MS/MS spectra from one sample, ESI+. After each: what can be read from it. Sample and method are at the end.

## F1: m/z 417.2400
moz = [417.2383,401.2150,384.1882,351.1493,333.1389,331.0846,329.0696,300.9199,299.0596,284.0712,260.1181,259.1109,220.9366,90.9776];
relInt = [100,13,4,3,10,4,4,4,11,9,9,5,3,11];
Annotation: Unknown. RT = 206 s

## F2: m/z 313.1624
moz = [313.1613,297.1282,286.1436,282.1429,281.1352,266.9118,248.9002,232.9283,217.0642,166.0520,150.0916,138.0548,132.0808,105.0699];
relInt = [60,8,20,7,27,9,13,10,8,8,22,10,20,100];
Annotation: C14H26NaO6+; most likely C14H26O6 as [M+Na]+. No structure assigned. A better scan would help confirm this. (p = 0.75). RT = 204 s.
Annotated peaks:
- 313.1613 precursor
- 281.1352 C13H22NaO5+ (CH4O lost)
- 105.0699 C8H9+

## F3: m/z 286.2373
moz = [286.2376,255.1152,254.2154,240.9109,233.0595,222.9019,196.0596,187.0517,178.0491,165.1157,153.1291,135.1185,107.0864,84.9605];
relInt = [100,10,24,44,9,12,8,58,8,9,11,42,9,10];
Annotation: Best ion formula, uncertain: C16H32NO3+. The call may need more than this one scan. Some main peaks are unassigned, so the spectrum may be mixed. RT = 206 s

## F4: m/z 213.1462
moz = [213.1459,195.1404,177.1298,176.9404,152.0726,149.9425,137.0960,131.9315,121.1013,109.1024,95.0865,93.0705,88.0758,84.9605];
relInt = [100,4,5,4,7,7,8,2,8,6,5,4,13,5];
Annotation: No confident match or formula. RT = 205 s

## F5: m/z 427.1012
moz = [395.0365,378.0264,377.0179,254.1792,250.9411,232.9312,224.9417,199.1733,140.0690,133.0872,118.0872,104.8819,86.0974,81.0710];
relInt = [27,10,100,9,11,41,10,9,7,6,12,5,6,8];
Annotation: Best ion formula, uncertain: C20H20NaO9+. This ion alone may not settle the call. Some main peaks are unassigned, so the spectrum may be mixed. RT = 205 s

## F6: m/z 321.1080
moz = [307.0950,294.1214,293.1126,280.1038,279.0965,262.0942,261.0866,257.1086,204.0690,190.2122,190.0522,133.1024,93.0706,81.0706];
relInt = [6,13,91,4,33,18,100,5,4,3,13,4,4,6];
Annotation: Candidate ion formulas, none certain: C15H17N2O6+ 0.50. Mass differences fit CO to 293.1126, C2H2O to 279.0965, C2H4O2 to 261.0866. Low-mass fragments fit 81.0706 C6H9+. RT = 205 s

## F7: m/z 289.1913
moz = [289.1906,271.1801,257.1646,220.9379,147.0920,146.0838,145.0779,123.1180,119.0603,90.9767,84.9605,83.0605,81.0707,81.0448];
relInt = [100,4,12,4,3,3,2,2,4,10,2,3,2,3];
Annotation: Best ion formula, uncertain: C17H25N2O2+. (p = 0.78). RT = 204 s.
Annotated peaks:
- 289.1906 precursor
- 271.1801 C17H23N2O+ (H2O lost)
- 257.1646 C16H21N2O+ (CH4O lost)
- 147.0920 C9H11N2+
- 146.0838 C9H10N2+•
- 119.0603 C7H7N2+
- 83.0605 C4H7N2+
- 81.0707 C6H9+
- 81.0448 C4H5N2+

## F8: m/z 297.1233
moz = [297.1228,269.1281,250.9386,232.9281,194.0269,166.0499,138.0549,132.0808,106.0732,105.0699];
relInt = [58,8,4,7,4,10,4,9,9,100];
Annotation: Best ion formula, uncertain: C17H17N2O3+. (p = 0.83). RT = 206 s.
Annotated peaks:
- 297.1228 precursor
- 269.1281 C16H17N2O2+ (CO lost)
- 166.0499 C8H8NO3+
- 132.0808 C9H10N+
- 105.0699 C8H9+
Possible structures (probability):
- CCc1cc(=O)oc2nc(CCc3ccccc3)[nH]c(=O)c12 as [M+H]+, p=5%
- COc1cc2c(cc1O)N=CC1CC3C=CC=CC3N1C2=O as [M+H]+, p=4%
- O=C(O)C1=CC(=CC=NCCc2ccccc2)CC(C(=O)O)N1 as [M+H-H2O]+, p=4%
- not listed, p=87%

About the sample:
Organism or sample type: Zea mays with Bacillus subtilis
MS platform: Q-Exactive
Preparation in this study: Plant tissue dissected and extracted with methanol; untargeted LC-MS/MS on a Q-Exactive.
Material: corn plant tissue
Treatment: Bacillus subtilis inoculation
Extract: methanol
Data set: Corn-Bacillus Interaction V
